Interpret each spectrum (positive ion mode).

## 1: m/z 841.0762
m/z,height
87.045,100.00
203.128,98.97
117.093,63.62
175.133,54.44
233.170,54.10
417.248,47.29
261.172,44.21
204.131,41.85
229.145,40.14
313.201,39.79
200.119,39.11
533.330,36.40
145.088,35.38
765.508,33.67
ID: Small ions: 117.093 C6H13O2+, 87.045 C4H7O2+. No formula scored well. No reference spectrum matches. RT = 579 s

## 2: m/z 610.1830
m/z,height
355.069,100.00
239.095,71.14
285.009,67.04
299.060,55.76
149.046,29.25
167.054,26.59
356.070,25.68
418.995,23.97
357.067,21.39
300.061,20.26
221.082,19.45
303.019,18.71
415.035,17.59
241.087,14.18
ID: Likely siloxane background ion. RT = 580 s

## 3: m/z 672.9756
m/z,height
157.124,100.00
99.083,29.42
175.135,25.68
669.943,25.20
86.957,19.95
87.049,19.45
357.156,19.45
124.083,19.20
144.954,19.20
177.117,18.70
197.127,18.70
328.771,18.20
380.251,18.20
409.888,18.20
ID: Small ions: 157.124 C9H17O2+. No formula scored well. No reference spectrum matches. RT = 561 s

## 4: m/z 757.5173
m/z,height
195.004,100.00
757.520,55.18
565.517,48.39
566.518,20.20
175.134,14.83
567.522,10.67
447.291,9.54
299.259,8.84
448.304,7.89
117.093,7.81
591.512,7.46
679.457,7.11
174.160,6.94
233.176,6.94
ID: Small ions: 174.160 C8H20N3O+, 117.093 C6H13O2+. No formula scored well. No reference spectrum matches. RT = 550 s

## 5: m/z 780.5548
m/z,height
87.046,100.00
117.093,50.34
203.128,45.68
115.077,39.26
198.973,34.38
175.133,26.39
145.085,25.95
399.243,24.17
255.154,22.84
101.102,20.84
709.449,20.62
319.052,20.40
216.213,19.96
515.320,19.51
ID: Small ions: 115.077 C6H11O2+. No formula scored well. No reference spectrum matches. RT = 566 s

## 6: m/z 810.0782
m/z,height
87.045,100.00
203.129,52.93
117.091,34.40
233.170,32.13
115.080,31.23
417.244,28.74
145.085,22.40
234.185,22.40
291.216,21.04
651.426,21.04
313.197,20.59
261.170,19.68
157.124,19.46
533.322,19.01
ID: Small ions: 157.124 C9H17O2+, 87.045 C4H7O2+. No formula scored well. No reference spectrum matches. RT = 573 s

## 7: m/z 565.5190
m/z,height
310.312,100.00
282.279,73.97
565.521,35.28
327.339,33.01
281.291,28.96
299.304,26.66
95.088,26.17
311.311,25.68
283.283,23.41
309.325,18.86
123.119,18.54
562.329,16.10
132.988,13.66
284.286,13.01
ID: Small ions: 123.119 C9H15+. No formula scored well. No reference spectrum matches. RT = 533 s

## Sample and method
Instrument: maxis
Preparation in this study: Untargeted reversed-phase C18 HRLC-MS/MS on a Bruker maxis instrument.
Sample metadata: medium: CA-MHB; run type: medium control
Study: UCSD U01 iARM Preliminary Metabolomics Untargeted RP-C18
